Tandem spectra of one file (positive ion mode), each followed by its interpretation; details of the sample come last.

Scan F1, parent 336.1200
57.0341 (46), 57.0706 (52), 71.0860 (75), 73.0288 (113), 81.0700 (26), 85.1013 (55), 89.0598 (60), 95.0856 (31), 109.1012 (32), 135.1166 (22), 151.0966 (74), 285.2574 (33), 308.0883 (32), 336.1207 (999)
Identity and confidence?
Likely formula C18H19NO4 ([M+Na]+, ion C18H19NNaO4+). Eluted at 5.7 min.
Chance of each structure for C18H19NO4 [M+Na]+: Coumarin 314, CCOC(=O)c1cc2cc3c4c(c2oc1=O)CCCN4CCC3 (0.18); none of these (0.82)
Peak formulas, by exact mass: 336.1207: C18H19NNaO4+ (precursor); 308.0883: C16H15NNaO4+; 135.1166: C10H15+; 109.1012: C8H13+; 95.0856: C7H11+; 85.1013: C6H13+; 81.0700: C6H9+; 73.0288: C3H5O2+; 71.0860: C5H11+; 57.0706: C4H9+; 57.0341: C3H5O+

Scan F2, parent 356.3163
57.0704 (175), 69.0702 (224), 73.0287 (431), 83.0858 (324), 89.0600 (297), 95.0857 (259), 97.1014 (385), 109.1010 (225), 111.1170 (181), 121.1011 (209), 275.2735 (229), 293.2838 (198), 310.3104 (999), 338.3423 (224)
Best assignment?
Likely formula C21H41NO3 ([M+H]+, ion C21H42NO3+). Eluted at 5.7 min.
Peak formulas, by exact mass: 310.3104: C20H40NO+; 293.2838: C20H37O+; 275.2735: C20H35+; 121.1011: C9H13+; 111.1170: C8H15+; 109.1010: C8H13+; 97.1014: C7H13+; 95.0857: C7H11+; 83.0858: C6H11+; 73.0287: C3H5O2+; 69.0702: C5H9+; 57.0704: C4H9+

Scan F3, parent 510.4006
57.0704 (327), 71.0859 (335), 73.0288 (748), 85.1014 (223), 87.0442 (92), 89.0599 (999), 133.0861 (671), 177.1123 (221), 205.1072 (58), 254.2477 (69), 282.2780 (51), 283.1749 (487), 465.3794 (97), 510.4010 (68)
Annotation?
Likely formula C26H52O8 ([M+NH4]+, ion C26H56NO8+). Eluted at 5.7 min.
Chance of each structure for C26H52O8 [M+NH4]+: CCCCCCCCCCCCCC(=O)OCCOCCOCCOCCOCCOCCO (0.30); none of these (0.70)
Peak formulas, by exact mass: 510.4010: C26H56NO8+ (precursor); 465.3794: C25H53O7+; 283.1749: C12H27O7+; 254.2477: C16H32NO+; 205.1072: C9H17O5+; 177.1123: C8H17O4+; 133.0861: C6H13O3+; 89.0599: C4H9O2+; 87.0442: C4H7O2+; 85.1014: C6H13+; 73.0288: C3H5O2+; 71.0859: C5H11+; 57.0704: C4H9+

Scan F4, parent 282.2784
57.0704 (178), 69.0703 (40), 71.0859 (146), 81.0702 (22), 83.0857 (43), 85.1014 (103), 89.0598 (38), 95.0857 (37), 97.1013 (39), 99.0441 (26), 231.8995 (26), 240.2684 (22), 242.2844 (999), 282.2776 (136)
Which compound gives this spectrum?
Best ion formula, uncertain: C18H36NO+. Eluted at 5.7 min.
Chance of each structure for C18H37NO2 [M+H-H2O]+: N-[(2S,3R)-3-hydroxyhexadecan-2-yl]acetamide, CCCCCCCCCCCCCC(O)C(C)NC(C)=O (0.08); N-(16-hydroxyhexadecyl)acetamide, CC(=O)NCCCCCCCCCCCCCCCCO (0.05); N-(1-hydroxyhexadecan-2-yl)acetamide, CCCCCCCCCCCCCCC(CO)NC(C)=O (0.03); none of these (0.84)
Peak formulas, by exact mass: 282.2776: C18H36NO+ (precursor); 85.1014: C6H13+; 83.0857: C6H11+; 71.0859: C5H11+; 57.0704: C4H9+

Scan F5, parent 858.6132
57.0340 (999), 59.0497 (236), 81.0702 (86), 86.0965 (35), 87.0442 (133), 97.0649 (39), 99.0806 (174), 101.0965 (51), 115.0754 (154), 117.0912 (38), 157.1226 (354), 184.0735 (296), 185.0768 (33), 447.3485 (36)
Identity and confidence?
Best ion formula, uncertain: C43H88NO15+. Eluted at 5.7 min.
Peak formulas, by exact mass: 184.0735: C9H12O4+•; 157.1226: C9H17O2+; 115.0754: C6H11O2+; 101.0965: C6H13O+; 99.0806: C6H11O+; 87.0442: C4H7O2+; 81.0702: C6H9+; 59.0497: C3H7O+; 57.0340: C3H5O+

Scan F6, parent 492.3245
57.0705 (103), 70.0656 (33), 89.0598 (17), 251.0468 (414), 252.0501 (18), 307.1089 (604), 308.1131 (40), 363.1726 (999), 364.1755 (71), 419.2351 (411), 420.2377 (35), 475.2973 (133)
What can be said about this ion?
Tentatively bis(2,4-ditert-butylphenyl) hydrogen phosphate, CC(C)(C)c1ccc(OP(=O)(O)Oc2ccc(C(C)(C)C)cc2C(C)(C)C)c(C(C)(C)C)c1 (C28H43O4P, [M+NH4]+). Class: Organic phosphoric acids and derivatives. Eluted at 5.7 min.
Chance of each structure for C28H43O4P [M+NH4]+: bis(2,4-ditert-butylphenyl) hydrogen phosphate, CC(C)(C)c1ccc(OP(=O)(O)Oc2ccc(C(C)(C)C)cc2C(C)(C)C)c(C(C)(C)C)c1 (0.64); bis(2,6-ditert-butylphenyl) hydrogen phosphate, CC(C)(C)c1cccc(C(C)(C)C)c1OP(=O)(O)Oc1c(C(C)(C)C)cccc1C(C)(C)C (0.04); bis(3,5-ditert-butylphenyl) hydrogen phosphate, CC(C)(C)c1cc(OP(=O)(O)Oc2cc(C(C)(C)C)cc(C(C)(C)C)c2)cc(C(C)(C)C)c1 (0.03); none of these (0.29)
Peak formulas, by exact mass: 475.2973: C28H44O4P+; 419.2351: C24H36O4P+; 363.1726: C20H28O4P+; 307.1089: C16H20O4P+; 251.0468: C12H12O4P+; 57.0705: C4H9+

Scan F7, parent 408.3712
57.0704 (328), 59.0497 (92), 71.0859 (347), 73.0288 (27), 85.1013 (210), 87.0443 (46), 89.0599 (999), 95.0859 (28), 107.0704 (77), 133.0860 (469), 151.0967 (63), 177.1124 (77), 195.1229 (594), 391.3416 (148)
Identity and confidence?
[M+NH4]+ of C22H46O5; a weak lead is 2-[2-[2-(2-tetradecoxyethoxy)ethoxy]ethoxy]ethanol, CCCCCCCCCCCCCCOCCOCCOCCOCCO or something close to it. Class: Organooxygen compounds. Eluted at 5.7 min.
Chance of each structure for C22H46O5 [M+NH4]+: 2-[2-[2-(2-tetradecoxyethoxy)ethoxy]ethoxy]ethanol, CCCCCCCCCCCCCCOCCOCCOCCOCCO (0.69); none of these (0.31)
Peak formulas, by exact mass: 391.3416: C22H47O5+; 195.1229: C8H19O5+; 151.0967: C6H15O4+; 107.0704: C4H11O3+; 87.0443: C4H7O2+; 85.1013: C6H13+; 71.0859: C5H11+; 59.0497: C3H7O+; 57.0704: C4H9+

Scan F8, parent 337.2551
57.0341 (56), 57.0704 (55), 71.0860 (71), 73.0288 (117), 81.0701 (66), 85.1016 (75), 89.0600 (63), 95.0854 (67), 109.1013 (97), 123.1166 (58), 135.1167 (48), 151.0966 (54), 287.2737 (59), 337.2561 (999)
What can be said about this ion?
Low-mass fragments fit 135.1167 C10H15+, 123.1166 C9H15+, 109.1013 C8H13+, 95.0854 C7H11+, 89.0600 C4H9O2+, 85.1016 C6H13+, 81.0701 C6H9+, 73.0288 C3H5O2+, 71.0860 C5H11+, 57.0704 C4H9+, 57.0341 C3H5O+. Commonly read as 89.0600 (polyethylene glycol unit), though other structures fit. Eluted at 5.7 min.

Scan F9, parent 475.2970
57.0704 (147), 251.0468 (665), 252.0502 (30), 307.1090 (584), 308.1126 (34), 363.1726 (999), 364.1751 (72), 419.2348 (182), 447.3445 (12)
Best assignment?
Tentatively bis(2,4-ditert-butylphenyl) hydrogen phosphate, CC(C)(C)c1ccc(OP(=O)(O)Oc2ccc(C(C)(C)C)cc2C(C)(C)C)c(C(C)(C)C)c1 (C28H43O4P, [M+H]+). Class: Organic phosphoric acids and derivatives. Eluted at 5.7 min.
Chance of each structure for C28H43O4P [M+H]+: bis(2,4-ditert-butylphenyl) hydrogen phosphate, CC(C)(C)c1ccc(OP(=O)(O)Oc2ccc(C(C)(C)C)cc2C(C)(C)C)c(C(C)(C)C)c1 (0.59); none of these (0.41)
Peak formulas, by exact mass: 419.2348: C24H36O4P+; 363.1726: C20H28O4P+; 307.1090: C16H20O4P+; 251.0468: C12H12O4P+; 57.0704: C4H9+

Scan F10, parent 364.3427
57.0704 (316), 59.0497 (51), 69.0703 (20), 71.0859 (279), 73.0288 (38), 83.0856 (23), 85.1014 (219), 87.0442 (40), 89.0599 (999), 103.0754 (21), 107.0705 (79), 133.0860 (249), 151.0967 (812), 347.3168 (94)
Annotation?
[M+NH4]+ of C20H42O4; a weak lead is 2-[2-(2-tetradecoxyethoxy)ethoxy]ethanol, CCCCCCCCCCCCCCOCCOCCOCCO or something close to it. Class: Organooxygen compounds. Eluted at 5.7 min.
Chance of each structure for C20H42O4 [M+NH4]+: 2-[2-(2-tetradecoxyethoxy)ethoxy]ethanol, CCCCCCCCCCCCCCOCCOCCOCCO (0.63); none of these (0.37)
Peak formulas, by exact mass: 347.3168: C20H43O4+; 151.0967: C6H15O4+; 107.0705: C4H11O3+; 85.1014: C6H13+; 71.0859: C5H11+; 59.0497: C3H7O+; 57.0704: C4H9+

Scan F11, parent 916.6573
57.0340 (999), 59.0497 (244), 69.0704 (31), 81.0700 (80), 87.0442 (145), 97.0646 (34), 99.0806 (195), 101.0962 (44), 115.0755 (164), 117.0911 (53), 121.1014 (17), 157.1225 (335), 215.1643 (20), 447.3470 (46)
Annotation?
[M+NH4]+ of C46H90O16; a weak lead is CCCCCCCCC=CCCCCCCCC(=O)OCCOCCOCCOCCOCCOCCOCCOCCOCCOCCOCCOCCOCCOCCO or something close to it. A better scan would help confirm this. Eluted at 5.8 min.
Chance of each structure for C46H90O16 [M+NH4]+: CCCCCCCCC=CCCCCCCCC(=O)OCCOCCOCCOCCOCCOCCOCCOCCOCCOCCOCCOCCOCCOCCO (0.68); none of these (0.32)
Peak formulas, by exact mass: 447.3470: C28H47O4+; 157.1225: C9H17O2+; 117.0911: C6H13O2+; 115.0755: C6H11O2+; 101.0962: C6H13O+; 99.0806: C6H11O+; 87.0442: C4H7O2+; 81.0700: C6H9+; 59.0497: C3H7O+; 57.0340: C3H5O+

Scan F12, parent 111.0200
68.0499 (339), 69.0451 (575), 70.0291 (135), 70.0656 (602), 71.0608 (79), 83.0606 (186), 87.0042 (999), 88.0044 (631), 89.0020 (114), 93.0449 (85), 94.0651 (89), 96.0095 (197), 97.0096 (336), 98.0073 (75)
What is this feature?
No confident match or formula. Eluted at 5.8 min.

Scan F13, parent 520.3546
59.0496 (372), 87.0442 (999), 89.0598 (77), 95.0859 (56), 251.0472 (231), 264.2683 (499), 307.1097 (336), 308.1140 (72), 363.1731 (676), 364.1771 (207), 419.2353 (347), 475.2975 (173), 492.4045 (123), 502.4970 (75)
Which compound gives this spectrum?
Best ion formula, uncertain: C30H51NO4P+. Eluted at 5.8 min.
Peak formulas, by exact mass: 475.2975: C28H44O4P+; 419.2353: C24H36O4P+; 363.1731: C20H28O4P+; 307.1097: C16H20O4P+; 264.2683: C18H34N+; 251.0472: C12H12O4P+; 95.0859: C7H11+; 59.0496: C3H7O+

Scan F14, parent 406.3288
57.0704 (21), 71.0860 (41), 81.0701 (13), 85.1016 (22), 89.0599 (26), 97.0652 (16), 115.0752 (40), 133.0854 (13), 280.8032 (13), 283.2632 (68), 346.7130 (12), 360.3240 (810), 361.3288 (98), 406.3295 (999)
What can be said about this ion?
Ion formula C23H45NNaO3+; adduct and structure open. A better scan would help confirm this. Eluted at 5.8 min.
Chance of each structure for C23H45NO3 [M+Na]+: Serinolamide A, CCCCCCCCCCCCCC=CCCC(=O)N(C)C(CO)COC (0.23); 11-(dodecanoylamino)undecanoic acid, CCCCCCCCCCCC(=O)NCCCCCCCCCCC(=O)O (0.03); none of these (0.74)
Peak formulas, by exact mass: 406.3295: C23H45NNaO3+ (precursor); 360.3240: C22H43NNaO+; 283.2632: C18H35O2+; 115.0752: C6H11O2+; 71.0860: C5H11+

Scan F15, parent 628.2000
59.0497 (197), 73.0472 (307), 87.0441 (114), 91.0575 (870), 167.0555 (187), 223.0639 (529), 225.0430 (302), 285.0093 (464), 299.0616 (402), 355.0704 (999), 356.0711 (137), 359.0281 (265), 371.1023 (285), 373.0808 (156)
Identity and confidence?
Reads as siloxane background ion. Eluted at 5.9 min.

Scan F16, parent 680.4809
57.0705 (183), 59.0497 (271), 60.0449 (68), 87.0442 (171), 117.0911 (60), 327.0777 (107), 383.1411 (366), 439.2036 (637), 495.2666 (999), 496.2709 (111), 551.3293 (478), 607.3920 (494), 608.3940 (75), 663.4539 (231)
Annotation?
[M+NH4]+ of C42H63O4P, probably Tris(2,4-di-tert-butylphenyl)phosphate, CC(C)(C)c1ccc(OP(=O)(Oc2ccc(C(C)(C)C)cc2C(C)(C)C)Oc2ccc(C(C)(C)C)cc2C(C)(C)C)c(C(C)(C)C)c1. Class: Organic phosphoric acids and derivatives. Eluted at 5.9 min.
Chance of each structure for C42H63O4P [M+NH4]+: Tris(2,4-di-tert-butylphenyl)phosphate, CC(C)(C)c1ccc(OP(=O)(Oc2ccc(C(C)(C)C)cc2C(C)(C)C)Oc2ccc(C(C)(C)C)cc2C(C)(C)C)c(C(C)(C)C)c1 (0.84); none of these (0.16)
Peak formulas, by exact mass: 663.4539: C42H64O4P+; 607.3920: C38H56O4P+; 551.3293: C34H48O4P+; 495.2666: C30H40O4P+; 439.2036: C26H32O4P+; 383.1411: C22H24O4P+; 327.0777: C18H16O4P+; 59.0497: C3H7O+; 57.0705: C4H9+ (piece *C(C)(C)C)

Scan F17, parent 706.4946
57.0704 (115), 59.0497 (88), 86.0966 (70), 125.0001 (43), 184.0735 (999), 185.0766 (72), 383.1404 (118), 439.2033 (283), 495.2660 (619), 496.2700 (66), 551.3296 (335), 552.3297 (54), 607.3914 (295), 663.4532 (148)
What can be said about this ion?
Low-mass fragments fit 86.0966 C5H12N+, 59.0497 C3H7O+, 57.0704 C4H9+. Eluted at 5.9 min.

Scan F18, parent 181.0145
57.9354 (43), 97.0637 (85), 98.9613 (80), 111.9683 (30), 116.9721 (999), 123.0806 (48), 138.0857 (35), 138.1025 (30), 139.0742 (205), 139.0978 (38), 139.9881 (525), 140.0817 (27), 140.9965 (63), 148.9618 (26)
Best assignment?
Reads as nickel adduct ion (NiC6H9N3+). Eluted at 5.9 min.

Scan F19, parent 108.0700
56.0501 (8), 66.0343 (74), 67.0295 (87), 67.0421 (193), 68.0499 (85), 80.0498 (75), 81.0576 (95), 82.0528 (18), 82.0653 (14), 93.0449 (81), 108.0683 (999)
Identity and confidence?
Low-mass fragments fit 93.0449 C5H5N2+, 80.0498 C5H6N+, 68.0499 C4H6N+, 67.0295 C3H3N2+, 66.0343 C4H4N+. Eluted at 6.0 min.

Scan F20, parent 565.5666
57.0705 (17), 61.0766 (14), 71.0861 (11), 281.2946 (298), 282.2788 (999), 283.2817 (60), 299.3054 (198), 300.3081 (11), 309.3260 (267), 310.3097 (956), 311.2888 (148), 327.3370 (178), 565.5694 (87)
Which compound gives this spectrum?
Likely N-[2-(hexadecanoylamino)ethyl]octadecanamide, CCCCCCCCCCCCCCCCCC(=O)NCCNC(=O)CCCCCCCCCCCCCCC or a close isomer (C36H72N2O2, [M+H]+). Class: Fatty Acyls. Eluted at 6.0 min.
Chance of each structure for C36H72N2O2 [M+H]+: N-[2-(hexadecanoylamino)ethyl]octadecanamide, CCCCCCCCCCCCCCCCCC(=O)NCCNC(=O)CCCCCCCCCCCCCCC (0.73); none of these (0.27)
Peak formulas, by exact mass: 565.5694: C36H73N2O2+ (precursor); 327.3370: C20H43N2O+; 310.3097: C20H40NO+; 309.3260: C20H41N2+; 299.3054: C18H39N2O+; 282.2788: C18H36NO+; 281.2946: C18H37N2+

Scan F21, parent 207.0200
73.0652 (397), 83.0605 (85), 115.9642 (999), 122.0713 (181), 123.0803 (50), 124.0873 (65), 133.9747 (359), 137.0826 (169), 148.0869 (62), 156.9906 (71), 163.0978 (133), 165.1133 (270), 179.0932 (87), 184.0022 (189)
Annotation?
No annotation. Eluted at 6.0 min.

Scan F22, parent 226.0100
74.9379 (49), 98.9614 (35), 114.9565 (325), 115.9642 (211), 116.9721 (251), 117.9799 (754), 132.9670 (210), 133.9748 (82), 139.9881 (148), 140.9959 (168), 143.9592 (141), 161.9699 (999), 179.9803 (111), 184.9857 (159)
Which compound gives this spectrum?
Reads as inorganic or metal-containing ion. Eluted at 6.1 min.

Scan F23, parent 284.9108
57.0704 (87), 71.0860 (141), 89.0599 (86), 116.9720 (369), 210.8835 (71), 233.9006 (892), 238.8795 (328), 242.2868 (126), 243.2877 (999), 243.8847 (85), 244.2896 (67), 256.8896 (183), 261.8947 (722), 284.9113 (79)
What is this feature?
Low-mass fragments fit 71.0860 C5H11+, 57.0704 C4H9+. Eluted at 6.1 min.

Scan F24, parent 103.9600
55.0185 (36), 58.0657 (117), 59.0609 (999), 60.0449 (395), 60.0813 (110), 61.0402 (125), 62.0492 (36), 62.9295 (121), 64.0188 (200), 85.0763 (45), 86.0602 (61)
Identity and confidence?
Not annotated. Eluted at 6.1 min.

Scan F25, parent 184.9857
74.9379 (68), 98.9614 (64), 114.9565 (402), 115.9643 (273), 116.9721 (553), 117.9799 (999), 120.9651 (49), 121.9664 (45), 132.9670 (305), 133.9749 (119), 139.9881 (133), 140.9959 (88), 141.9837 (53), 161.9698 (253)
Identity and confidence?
Reads as inorganic or metal-containing ion. Eluted at 6.1 min.

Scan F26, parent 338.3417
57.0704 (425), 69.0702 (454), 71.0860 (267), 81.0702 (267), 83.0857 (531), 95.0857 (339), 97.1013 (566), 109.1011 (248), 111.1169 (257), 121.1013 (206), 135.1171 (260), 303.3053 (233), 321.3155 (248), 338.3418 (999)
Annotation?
Likely formula C22H43NO ([M+H]+, ion C22H44NO+). Class: Fatty Acyls. Eluted at 6.2 min.
Peak formulas, by exact mass: 338.3418: C22H44NO+ (precursor); 321.3155: C22H41O+; 303.3053: C22H39+; 135.1171: C10H15+; 121.1013: C9H13+; 111.1169: C8H15+; 109.1011: C8H13+; 97.1013: C7H13+; 95.0857: C7H11+; 83.0857: C6H11+; 81.0702: C6H9+; 71.0860: C5H11+; 69.0702: C5H9+; 57.0704: C4H9+

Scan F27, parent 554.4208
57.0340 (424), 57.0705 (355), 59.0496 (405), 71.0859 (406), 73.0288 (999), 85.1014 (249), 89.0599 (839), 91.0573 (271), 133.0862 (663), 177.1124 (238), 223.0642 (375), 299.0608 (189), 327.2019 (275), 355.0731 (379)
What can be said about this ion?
Low-mass fragments fit 89.0599 C4H9O2+, 85.1014 C6H13+, 73.0288 C3H5O2+, 71.0859 C5H11+, 59.0496 C3H7O+, 57.0705 C4H9+, 57.0340 C3H5O+. Commonly read as 89.0599 (polyethylene glycol unit), though other structures fit. Eluted at 6.2 min.

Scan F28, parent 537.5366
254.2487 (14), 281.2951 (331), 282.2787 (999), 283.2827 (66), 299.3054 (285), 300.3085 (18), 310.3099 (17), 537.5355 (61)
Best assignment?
[M+H]+ of C34H68N2O2; a weak lead is N-[2-(hexadecanoylamino)ethyl]hexadecanamide, CCCCCCCCCCCCCCCC(=O)NCCNC(=O)CCCCCCCCCCCCCCC or something close to it. Eluted at 6.2 min.
Chance of each structure for C34H68N2O2 [M+H]+: N-[2-(hexadecanoylamino)ethyl]hexadecanamide, CCCCCCCCCCCCCCCC(=O)NCCNC(=O)CCCCCCCCCCCCCCC (0.68); none of these (0.32)
Peak formulas, by exact mass: 537.5355: C34H69N2O2+ (precursor); 299.3054: C18H39N2O+; 282.2787: C18H36NO+; 281.2951: C18H37N2+

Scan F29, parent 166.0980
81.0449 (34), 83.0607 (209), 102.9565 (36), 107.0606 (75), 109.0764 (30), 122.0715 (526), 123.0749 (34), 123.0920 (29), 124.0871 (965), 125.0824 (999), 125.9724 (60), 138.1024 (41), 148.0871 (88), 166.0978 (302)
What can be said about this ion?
Likely formula C8H11N3O ([M+H]+, ion C8H12N3O+). Eluted at 6.3 min.
Chance of each structure for C8H11N3O [M+H]+: N-[(2-methylpyrimidin-4-yl)methyl]acetamide, CC(=O)NCc1ccnc(C)n1 (0.05); CC(=O)Cc1cnc(C)nc1N (in silico) (0.05); Cc1ncc(CCC=O)c(N)n1 (in silico) (0.03); none of these (0.87)
Peak formulas, by exact mass: 166.0978: C8H12N3O+ (precursor); 148.0871: C8H10N3+; 138.1024: C7H12N3+; 124.0871: C6H10N3+; 122.0715: C6H8N3+; 107.0606: C6H7N2+; 83.0607: C4H7N2+

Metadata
Organism: Homo sapiens
Mass spectrometer: Q Exactive
Study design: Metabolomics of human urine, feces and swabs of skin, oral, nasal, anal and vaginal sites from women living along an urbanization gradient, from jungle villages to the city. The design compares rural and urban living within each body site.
This injection: method: C18 positive ESI, Q Exactive
Title: Amerindians UrbanizationGradient
Tags: feces, urine, skin, urban
